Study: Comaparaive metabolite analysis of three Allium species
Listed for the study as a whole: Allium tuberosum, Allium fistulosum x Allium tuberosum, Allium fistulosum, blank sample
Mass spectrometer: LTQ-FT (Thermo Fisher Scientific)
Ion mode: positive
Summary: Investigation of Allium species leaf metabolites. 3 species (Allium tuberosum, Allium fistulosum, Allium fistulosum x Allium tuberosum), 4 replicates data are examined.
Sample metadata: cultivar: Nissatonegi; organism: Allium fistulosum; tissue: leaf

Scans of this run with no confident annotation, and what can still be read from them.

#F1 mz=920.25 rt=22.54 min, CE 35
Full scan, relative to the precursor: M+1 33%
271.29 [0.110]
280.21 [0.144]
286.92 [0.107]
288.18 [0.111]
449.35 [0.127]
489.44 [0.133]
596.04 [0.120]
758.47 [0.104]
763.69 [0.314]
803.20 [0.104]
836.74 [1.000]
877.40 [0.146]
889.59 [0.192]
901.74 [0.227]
Best ion formula, uncertain: C42H47O23+. The selected precursor is its M+1 isotope peak.

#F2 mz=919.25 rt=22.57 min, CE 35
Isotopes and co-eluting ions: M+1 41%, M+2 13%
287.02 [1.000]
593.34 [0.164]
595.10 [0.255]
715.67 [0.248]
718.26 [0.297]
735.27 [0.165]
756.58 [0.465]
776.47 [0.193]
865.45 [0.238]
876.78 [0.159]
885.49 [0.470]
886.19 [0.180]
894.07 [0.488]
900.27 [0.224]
Best ion formula, uncertain: C42H47O23+. This scan alone may not settle the call.

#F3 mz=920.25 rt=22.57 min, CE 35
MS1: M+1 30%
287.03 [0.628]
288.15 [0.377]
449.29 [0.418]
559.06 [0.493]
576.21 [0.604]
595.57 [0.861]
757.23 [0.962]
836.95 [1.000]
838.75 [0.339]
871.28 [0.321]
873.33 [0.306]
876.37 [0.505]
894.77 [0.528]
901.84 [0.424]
Best ion formula, uncertain: C42H47O23+. The selected precursor is its M+1 isotope peak.

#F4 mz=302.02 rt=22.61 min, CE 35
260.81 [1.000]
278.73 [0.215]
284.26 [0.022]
Reads as inorganic or metal-containing ion. Estimated probability 0.65.

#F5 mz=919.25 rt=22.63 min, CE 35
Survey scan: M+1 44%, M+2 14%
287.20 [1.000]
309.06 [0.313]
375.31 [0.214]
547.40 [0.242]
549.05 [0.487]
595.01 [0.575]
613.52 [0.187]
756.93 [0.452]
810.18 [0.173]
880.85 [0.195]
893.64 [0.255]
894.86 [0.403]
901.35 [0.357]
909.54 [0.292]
Best ion formula, uncertain: C42H47O23+.

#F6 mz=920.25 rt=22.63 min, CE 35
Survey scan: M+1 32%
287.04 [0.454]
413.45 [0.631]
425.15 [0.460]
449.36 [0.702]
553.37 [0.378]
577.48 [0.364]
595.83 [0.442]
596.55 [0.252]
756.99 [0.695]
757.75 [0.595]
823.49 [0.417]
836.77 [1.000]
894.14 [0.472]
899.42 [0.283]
Best ion formula, uncertain: C42H47O23+. The selected precursor is its M+1 isotope peak.

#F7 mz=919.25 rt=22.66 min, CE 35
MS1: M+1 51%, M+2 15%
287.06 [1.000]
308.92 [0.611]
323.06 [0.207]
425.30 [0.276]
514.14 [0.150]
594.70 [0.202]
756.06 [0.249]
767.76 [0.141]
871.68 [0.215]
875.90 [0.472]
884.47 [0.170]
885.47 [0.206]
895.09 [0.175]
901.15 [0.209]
Likely Cyanidin 3-xylosyl(feruloylglucosyl)galactoside, COc1cc(C=CC(=O)OCC2OC(OCC3OC(Oc4cc5c(O)cc(O)cc5[o+]c4-c4ccc(O)c(O)c4)C(OC4OCC(O)C(O)C4O)C(O)C3O)C(O)C(O)C2O)ccc1O or a close isomer (C42H47O23, [M]+).

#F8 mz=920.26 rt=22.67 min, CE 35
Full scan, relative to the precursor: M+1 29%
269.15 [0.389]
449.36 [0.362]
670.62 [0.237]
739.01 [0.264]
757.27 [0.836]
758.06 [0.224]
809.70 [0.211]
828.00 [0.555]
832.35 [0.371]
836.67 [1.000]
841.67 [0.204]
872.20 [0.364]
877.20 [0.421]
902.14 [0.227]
Best ion formula, uncertain: C42H47O23+. The selected precursor is its M+1 isotope peak.

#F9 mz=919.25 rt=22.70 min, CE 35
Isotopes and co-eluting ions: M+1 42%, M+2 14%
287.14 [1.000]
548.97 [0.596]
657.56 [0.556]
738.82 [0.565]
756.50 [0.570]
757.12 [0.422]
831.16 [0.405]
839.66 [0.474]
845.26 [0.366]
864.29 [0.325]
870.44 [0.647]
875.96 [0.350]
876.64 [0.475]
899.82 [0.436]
Best ion formula, uncertain: C42H47O23+. This scan alone may not settle the call.

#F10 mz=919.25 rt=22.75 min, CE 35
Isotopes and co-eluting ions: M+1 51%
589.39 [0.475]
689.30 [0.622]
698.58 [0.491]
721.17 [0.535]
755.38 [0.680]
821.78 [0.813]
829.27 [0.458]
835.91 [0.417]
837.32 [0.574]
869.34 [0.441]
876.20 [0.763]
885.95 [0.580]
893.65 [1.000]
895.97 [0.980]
Best ion formula, uncertain: C42H47O23+. This scan alone may not settle the call.

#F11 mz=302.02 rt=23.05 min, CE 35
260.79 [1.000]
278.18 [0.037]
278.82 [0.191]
Reads as inorganic or metal-containing ion. Estimated probability 0.65.

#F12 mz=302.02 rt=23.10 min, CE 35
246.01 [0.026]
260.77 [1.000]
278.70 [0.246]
Reads as inorganic or metal-containing ion. Estimated probability 0.65.

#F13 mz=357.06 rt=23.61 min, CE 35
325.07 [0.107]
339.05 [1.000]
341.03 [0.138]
Best ion formula, uncertain: C18H13O8+. Estimated probability 0.53.

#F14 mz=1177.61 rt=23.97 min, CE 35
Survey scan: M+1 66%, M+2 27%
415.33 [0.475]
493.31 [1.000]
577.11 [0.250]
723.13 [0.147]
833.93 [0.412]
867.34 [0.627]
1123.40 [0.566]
Best ion formula, uncertain: C57H93O25+. Estimated probability 0.69.

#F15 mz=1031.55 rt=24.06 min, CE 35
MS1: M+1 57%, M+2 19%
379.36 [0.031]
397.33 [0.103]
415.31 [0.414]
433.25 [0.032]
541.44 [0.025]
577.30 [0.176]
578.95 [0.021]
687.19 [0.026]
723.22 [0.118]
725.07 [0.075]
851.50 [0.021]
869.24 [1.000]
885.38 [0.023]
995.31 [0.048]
Best ion formula, uncertain: C51H83O21+. This scan alone may not settle the call.

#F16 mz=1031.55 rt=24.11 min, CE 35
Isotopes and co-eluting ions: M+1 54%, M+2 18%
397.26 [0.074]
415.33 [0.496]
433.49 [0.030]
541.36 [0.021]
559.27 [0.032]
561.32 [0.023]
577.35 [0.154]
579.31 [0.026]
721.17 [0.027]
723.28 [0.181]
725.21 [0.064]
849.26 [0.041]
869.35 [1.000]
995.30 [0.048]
Best ion formula, uncertain: C51H83O21+.

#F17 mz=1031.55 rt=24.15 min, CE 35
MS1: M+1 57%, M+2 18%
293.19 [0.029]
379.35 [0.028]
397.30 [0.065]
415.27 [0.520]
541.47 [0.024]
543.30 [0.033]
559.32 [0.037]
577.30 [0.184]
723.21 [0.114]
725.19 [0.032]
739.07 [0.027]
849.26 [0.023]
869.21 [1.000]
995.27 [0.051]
Best ion formula, uncertain: C51H83O21+. This scan alone may not settle the call.

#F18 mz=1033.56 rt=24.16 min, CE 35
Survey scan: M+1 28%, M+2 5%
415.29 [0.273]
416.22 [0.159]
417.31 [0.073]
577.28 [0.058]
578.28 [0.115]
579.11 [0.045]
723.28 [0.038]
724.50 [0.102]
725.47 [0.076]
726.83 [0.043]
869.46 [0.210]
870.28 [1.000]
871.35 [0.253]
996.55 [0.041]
Best ion formula, uncertain: C51H83O21+. The selected precursor is its M+2 isotope peak.

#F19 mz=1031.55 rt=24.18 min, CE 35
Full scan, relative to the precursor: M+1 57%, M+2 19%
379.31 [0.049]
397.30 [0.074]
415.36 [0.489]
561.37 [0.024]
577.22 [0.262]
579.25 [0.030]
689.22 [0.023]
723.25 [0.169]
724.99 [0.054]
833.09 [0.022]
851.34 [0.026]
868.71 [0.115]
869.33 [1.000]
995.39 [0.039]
Best ion formula, uncertain: C51H83O21+. This scan alone may not settle the call.

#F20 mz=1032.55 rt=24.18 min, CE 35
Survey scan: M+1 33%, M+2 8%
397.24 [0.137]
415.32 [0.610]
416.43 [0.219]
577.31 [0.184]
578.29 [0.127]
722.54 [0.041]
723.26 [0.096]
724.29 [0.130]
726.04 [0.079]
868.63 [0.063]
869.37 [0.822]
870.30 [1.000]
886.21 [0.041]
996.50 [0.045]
Best ion formula, uncertain: C51H83O21+. The selected precursor is its M+1 isotope peak.

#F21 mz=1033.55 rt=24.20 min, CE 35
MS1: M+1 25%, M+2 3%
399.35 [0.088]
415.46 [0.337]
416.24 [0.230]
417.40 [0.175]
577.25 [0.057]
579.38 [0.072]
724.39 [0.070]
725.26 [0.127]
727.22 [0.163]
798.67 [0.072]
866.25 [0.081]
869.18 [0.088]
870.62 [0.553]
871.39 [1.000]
Best ion formula, uncertain: C51H83O21+. The selected precursor is its M+2 isotope peak. Estimated probability 0.66.

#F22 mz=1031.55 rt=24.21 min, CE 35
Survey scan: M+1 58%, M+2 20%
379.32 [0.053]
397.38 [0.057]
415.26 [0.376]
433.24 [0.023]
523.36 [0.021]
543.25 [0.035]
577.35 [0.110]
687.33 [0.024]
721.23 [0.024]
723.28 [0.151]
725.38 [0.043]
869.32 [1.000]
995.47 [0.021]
Best ion formula, uncertain: C51H83O21+. This scan alone may not settle the call.

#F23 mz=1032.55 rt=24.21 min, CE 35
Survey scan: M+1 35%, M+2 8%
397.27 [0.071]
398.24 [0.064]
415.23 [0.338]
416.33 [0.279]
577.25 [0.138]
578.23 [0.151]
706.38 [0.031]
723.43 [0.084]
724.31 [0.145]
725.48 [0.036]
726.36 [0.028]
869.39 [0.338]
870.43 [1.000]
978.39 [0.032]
C51H83O21+; most likely C51H82O21 as [M+H]+. No structure assigned. The selected precursor is its M+1 isotope peak. Estimated probability 0.73.

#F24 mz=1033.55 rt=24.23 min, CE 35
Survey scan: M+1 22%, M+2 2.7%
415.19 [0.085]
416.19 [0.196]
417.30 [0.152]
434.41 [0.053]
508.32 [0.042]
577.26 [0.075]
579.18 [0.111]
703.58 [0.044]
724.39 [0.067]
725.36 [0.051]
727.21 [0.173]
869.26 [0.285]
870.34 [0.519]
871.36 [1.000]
Best ion formula, uncertain: C51H83O21+. The selected precursor is its M+2 isotope peak.

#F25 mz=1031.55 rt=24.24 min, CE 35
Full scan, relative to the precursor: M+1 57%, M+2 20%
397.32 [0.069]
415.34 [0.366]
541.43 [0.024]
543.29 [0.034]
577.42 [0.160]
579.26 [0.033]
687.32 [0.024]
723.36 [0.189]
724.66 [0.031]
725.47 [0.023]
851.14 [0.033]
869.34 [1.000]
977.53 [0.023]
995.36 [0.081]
Best ion formula, uncertain: C51H83O21+.

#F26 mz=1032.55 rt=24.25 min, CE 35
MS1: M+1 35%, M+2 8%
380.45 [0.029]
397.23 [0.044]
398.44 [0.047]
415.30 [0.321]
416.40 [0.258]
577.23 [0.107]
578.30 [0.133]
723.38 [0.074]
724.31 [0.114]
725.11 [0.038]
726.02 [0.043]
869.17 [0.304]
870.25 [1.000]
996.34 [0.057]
Best ion formula, uncertain: C51H83O21+. The selected precursor is its M+1 isotope peak.

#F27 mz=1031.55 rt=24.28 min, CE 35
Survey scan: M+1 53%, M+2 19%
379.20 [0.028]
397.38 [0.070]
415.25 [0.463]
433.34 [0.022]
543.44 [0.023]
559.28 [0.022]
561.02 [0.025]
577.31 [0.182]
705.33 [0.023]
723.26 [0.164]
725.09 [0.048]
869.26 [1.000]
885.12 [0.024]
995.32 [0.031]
Best ion formula, uncertain: C51H83O21+. This scan alone may not settle the call.

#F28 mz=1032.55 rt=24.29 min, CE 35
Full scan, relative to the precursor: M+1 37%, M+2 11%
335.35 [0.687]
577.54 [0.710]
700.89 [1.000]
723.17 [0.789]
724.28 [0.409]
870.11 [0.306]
Best ion formula, uncertain: C51H83O21+. The selected precursor is its M+1 isotope peak.

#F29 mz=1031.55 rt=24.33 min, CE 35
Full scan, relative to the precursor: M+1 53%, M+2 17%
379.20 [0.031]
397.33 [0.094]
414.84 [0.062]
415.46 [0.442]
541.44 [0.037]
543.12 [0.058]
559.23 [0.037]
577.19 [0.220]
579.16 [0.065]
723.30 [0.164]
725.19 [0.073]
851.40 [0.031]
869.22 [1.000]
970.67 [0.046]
Best ion formula, uncertain: C51H83O21+. This scan alone may not settle the call.
